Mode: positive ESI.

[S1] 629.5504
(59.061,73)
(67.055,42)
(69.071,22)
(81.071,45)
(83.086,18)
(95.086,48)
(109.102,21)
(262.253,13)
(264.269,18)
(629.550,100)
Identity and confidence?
Fragments with one fitting formula: 95.086 C7H11+, 81.071 C6H9+, 69.071 C5H9+, 67.055 C5H7+, 59.061 C2H7N2+. Formula candidates: C36H73N2O6+, score 0.11. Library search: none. tR 846 s.

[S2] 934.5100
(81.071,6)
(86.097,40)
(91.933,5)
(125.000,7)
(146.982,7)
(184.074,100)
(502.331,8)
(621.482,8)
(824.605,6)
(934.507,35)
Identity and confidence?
Fragments with one fitting formula: 86.097 C5H12N+, 81.071 C6H9+. No confident formula. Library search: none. tR 699 s.

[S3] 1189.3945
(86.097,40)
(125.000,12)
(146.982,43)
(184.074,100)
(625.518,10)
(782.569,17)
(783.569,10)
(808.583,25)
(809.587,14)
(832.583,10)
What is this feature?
Fragments with one fitting formula: 86.097 C5H12N+. No confident formula. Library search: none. tR 781 s.

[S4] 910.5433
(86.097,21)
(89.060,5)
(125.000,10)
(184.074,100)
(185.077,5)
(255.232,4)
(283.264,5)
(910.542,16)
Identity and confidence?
Fragments with one fitting formula: 89.060 C4H9O2+, 86.097 C5H12N+. No confident formula. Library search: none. tR 661 s.

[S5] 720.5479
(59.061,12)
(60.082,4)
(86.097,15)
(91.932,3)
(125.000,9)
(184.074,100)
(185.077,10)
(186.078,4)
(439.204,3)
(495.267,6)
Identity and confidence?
Best ion formula, uncertain: C39H79NO8P+. This scan alone may not settle the call. tR 759 s.

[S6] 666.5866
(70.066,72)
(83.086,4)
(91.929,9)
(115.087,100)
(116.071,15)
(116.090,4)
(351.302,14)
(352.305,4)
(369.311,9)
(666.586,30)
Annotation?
Ion C40H77N2O5+, likely [M+H]+ of C40H76N2O5; structure open. What was isolated is the M+1 isotope of that ion. tR 778 s.

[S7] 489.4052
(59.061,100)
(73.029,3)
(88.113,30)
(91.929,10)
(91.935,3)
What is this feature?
Formula candidates: C30H53N2O3+, score 0.57. If right, neutral C30H52N2O3, [M+H]+. If C30H53N2O3+: assigned ions: 88.113 C5H14N+, 59.061 C2H7N2+. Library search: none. tR 631 s.

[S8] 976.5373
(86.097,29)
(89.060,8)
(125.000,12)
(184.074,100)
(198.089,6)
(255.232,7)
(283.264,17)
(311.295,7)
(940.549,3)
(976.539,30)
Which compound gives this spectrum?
Fragments with one fitting formula: 89.060 C4H9O2+, 86.097 C5H12N+. No confident formula. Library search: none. tR 625 s.

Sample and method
Sample origin: Homo sapiens
Acquired on: Q-Exactive
Preparation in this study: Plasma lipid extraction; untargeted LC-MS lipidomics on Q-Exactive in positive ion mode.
Clinical group: normal control
Method: positive mode LC-MS, Q-Exactive
Material: plasma
Study: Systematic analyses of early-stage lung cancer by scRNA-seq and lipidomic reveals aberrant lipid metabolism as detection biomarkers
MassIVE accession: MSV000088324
